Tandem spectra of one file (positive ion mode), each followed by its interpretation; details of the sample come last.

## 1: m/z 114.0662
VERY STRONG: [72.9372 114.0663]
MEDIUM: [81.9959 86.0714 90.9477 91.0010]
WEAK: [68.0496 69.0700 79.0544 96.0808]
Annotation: Best ion formula, uncertain: C4H8N3O+. Observed at 5.9 min.

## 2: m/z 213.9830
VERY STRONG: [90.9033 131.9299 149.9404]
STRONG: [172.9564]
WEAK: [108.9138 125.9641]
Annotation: Likely inorganic or metal-containing ion. Estimated probability 0.80. Observed at 5.9 min.

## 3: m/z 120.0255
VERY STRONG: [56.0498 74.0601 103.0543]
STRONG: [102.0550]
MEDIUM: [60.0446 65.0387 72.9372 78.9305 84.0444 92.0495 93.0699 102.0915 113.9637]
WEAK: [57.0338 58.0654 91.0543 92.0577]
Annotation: Not annotated. Observed at 5.9 min.

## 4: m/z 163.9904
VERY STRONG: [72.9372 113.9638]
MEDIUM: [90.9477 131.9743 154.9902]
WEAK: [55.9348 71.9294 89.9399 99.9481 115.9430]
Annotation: Likely inorganic or metal-containing ion. Estimated probability 0.80. Observed at 5.8 min.

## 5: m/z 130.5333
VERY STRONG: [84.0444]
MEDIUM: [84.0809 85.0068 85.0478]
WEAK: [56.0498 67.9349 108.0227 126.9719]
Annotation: Not annotated. Observed at 5.9 min.

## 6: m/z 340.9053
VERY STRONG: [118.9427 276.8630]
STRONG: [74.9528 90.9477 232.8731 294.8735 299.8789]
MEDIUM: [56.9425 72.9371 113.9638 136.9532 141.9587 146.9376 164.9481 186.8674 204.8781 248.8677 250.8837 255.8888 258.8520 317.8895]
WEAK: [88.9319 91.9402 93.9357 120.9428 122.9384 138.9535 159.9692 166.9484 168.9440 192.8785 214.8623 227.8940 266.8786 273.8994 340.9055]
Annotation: Likely inorganic or metal-containing ion. Estimated probability 0.80. Observed at 5.9 min.

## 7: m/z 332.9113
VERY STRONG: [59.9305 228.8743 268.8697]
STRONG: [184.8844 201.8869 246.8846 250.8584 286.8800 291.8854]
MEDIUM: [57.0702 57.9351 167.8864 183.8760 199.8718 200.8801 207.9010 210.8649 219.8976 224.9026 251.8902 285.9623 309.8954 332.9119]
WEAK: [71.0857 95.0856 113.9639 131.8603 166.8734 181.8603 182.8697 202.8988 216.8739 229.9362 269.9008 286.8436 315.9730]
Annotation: Likely inorganic or metal-containing ion. Estimated probability 0.80. Observed at 5.8 min.

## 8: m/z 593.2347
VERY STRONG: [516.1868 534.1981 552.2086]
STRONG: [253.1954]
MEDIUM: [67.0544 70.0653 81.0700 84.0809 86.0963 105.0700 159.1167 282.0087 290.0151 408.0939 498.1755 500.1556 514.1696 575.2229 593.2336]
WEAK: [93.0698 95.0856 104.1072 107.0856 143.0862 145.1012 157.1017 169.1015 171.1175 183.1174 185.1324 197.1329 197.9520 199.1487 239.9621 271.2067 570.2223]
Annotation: Ranked ion formulas (unconfirmed): C28H37N2O12+ (score 0.44, explains 100%). Fragments with one fitting formula: 159.1167 C12H15+, 105.0700 C8H9+, 86.0963 C5H12N+, 84.0809 C5H10N+, 81.0700 C6H9+, 70.0653 C4H8N+, 67.0544 C5H7+. Observed at 5.9 min.

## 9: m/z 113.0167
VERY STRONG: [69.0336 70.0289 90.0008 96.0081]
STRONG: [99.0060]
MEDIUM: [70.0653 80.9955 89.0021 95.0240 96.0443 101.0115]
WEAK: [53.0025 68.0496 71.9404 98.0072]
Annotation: Unknown. Observed at 5.9 min.

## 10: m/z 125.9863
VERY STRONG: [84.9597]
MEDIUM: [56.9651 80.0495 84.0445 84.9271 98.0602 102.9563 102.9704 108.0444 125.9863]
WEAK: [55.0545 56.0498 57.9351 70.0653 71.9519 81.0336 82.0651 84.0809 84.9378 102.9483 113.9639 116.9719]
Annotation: Likely calcium adduct ion: CaC3H4NO2+. Estimated probability 0.65. Observed at 5.9 min.

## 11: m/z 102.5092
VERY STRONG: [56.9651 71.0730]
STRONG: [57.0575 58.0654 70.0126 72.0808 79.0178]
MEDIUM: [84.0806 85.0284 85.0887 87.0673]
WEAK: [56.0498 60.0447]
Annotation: Unassigned. Observed at 5.9 min.

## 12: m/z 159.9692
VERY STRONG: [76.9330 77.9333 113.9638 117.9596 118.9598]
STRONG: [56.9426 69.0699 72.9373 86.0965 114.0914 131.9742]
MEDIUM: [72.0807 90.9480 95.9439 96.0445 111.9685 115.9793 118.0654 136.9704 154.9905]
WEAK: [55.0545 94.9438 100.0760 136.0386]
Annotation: Likely inorganic or metal-containing ion. A better scan would help confirm this. Estimated probability 0.78. Observed at 5.8 min.

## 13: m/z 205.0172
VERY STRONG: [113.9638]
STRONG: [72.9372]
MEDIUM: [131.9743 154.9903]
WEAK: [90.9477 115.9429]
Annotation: Likely inorganic or metal-containing ion. Estimated probability 0.80. Observed at 5.8 min.

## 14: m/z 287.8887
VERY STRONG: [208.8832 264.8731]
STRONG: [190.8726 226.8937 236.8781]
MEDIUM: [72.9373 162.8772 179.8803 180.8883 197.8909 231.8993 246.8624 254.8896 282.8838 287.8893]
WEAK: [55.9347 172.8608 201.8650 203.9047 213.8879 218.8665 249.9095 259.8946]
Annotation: Likely inorganic or metal-containing ion. Estimated probability 0.80. Observed at 5.8 min.

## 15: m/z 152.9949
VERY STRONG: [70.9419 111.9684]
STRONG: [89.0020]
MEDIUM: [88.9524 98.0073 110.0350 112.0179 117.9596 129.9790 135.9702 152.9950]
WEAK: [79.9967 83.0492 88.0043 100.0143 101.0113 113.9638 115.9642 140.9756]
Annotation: Likely inorganic or metal-containing ion. A better scan would help confirm this. Estimated probability 0.78. Observed at 5.9 min.

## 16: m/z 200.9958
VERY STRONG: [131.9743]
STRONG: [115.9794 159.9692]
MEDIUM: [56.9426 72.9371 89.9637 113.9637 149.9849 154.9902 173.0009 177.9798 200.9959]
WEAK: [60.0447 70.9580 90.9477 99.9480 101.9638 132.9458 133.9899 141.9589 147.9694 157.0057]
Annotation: Likely inorganic or metal-containing ion. Estimated probability 0.80. Observed at 5.8 min.

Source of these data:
Organism: Mus musculus
Acquired on: Q Exactive
Study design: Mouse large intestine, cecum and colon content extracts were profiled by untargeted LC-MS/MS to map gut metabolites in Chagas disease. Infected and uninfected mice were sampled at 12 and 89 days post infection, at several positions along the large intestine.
Time: 12 days post infection
Material: large intestine tissue
Setting: 2.5 cm from anus
Treatment: Trypanosoma cruzi infection
Health: Chagas disease
Method: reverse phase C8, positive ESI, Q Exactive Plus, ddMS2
Title: Mice GIMap Large-Intestine Positive
